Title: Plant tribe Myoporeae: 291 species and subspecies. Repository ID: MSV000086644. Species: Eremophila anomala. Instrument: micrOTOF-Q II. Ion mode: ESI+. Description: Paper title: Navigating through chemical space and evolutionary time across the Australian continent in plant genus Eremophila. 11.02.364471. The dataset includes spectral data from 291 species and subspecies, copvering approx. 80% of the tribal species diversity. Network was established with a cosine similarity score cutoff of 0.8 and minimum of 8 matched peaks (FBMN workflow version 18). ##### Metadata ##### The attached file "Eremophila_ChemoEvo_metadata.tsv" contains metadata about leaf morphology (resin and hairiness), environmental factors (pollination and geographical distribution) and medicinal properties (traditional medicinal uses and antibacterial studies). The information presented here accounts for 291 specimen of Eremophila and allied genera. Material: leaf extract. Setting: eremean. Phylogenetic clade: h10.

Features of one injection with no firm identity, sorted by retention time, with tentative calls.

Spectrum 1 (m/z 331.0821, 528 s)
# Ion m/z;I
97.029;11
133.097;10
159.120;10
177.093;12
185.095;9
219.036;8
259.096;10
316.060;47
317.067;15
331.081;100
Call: Best ion formula, uncertain: C17H15O7+. Likely class: Flavonoids. This scan alone may not settle the call.
Fragment ions: 97.029 C5H5O2+; 185.095 C13H13O+; 259.096 C15H15O4+ loss of C2O3; 317.067 C16H13O7+ loss of CH2; 331.081 precursor

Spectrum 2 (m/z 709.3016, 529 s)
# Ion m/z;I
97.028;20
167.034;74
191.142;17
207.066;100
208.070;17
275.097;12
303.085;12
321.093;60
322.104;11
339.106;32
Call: Ion formula C35H49O15+; adduct and structure open. This scan alone may not settle the call.
Fragment ions: 97.028 C5H5O2+; 167.034 C8H7O4+; 191.142 C13H19O+; 207.066 C11H11O4+; 275.097 C8H19O10+; 303.085 C16H15O6+; 339.106 C16H19O8+

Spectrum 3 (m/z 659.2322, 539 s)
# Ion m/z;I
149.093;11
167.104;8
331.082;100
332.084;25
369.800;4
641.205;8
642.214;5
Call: C33H39O14+; most likely C33H38O14 as [M+H]+. No structure assigned.
Fragment ions: 331.082 C17H15O7+

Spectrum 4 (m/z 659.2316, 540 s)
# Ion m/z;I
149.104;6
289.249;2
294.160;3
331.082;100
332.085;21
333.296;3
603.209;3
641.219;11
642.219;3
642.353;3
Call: C33H39O14+; most likely C33H38O14 as [M+H]+. No structure assigned.
Fragment ions: 331.082 C17H15O7+; 641.219 C33H37O13+ loss of H2O

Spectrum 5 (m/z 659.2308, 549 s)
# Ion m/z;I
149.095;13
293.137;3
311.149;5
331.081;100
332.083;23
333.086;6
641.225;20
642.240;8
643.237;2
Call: C33H39O14+; most likely C33H38O14 as [M+H]+. No structure assigned.
Fragment ions: 149.095 C10H13O+; 311.149 C16H23O6+; 331.081 C17H15O7+; 641.225 C33H37O13+ loss of H2O

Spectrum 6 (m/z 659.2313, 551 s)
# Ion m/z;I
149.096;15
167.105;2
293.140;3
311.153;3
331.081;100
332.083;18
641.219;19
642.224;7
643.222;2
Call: C33H39O14+; most likely C33H38O14 as [M+H]+. No structure assigned.
Fragment ions: 149.096 C10H13O+; 331.081 C17H15O7+; 641.219 C33H37O13+ loss of H2O

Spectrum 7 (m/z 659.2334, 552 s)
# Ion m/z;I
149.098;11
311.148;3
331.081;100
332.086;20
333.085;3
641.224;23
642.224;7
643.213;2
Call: C33H39O14+; most likely C33H38O14 as [M+H]+. No structure assigned.
Fragment ions: 149.098 C10H13O+; 331.081 C17H15O7+; 641.224 C33H37O13+ loss of H2O

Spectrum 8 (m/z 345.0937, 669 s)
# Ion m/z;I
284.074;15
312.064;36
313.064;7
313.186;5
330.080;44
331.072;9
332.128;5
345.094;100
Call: Ion formula C18H17O7+; adduct and structure open. This scan alone may not settle the call.

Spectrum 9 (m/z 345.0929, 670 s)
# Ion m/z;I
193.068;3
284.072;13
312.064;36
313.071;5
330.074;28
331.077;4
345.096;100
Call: Best ion formula, uncertain: C18H17O7+.
Fragment ions: 313.071 C17H13O6+ loss of CH4O; 345.096 precursor
Chance of each structure for C18H16O7 [M+H]+: Nevadensin, COc1ccc(-c2cc(=O)c3c(O)c(OC)c(O)c(OC)c3o2)cc1 (0.06); COc1cccc(-c2oc3cc(O)cc(O)c3c(=O)c2OC)c1OC (0.04); other (0.90)

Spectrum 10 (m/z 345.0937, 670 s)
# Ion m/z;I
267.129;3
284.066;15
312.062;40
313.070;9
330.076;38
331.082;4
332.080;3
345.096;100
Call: Best ion formula, uncertain: C18H17O7+.
Fragment ions: 313.070 C17H13O6+ loss of CH4O; 331.082 C17H15O7+ loss of CH2; 345.096 precursor
Chance of each structure for C18H16O7 [M+H]+: Nevadensin, COc1ccc(-c2cc(=O)c3c(O)c(OC)c(O)c(OC)c3o2)cc1 (0.06); COc1cccc(-c2oc3cc(O)cc(O)c3c(=O)c2OC)c1OC (0.04); other (0.90)

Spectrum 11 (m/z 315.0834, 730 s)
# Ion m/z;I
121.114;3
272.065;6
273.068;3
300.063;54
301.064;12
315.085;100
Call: Likely metal adduct ion.

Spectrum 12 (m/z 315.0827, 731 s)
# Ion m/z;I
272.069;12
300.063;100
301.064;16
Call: Likely metal adduct ion.

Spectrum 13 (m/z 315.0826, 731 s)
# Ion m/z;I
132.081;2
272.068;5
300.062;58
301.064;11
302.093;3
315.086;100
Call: Likely metal adduct ion.

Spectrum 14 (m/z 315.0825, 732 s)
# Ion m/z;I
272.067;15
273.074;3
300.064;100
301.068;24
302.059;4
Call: Likely metal adduct ion.

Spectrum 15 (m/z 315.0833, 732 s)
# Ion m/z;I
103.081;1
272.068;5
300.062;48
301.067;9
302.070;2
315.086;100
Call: Likely metal adduct ion.
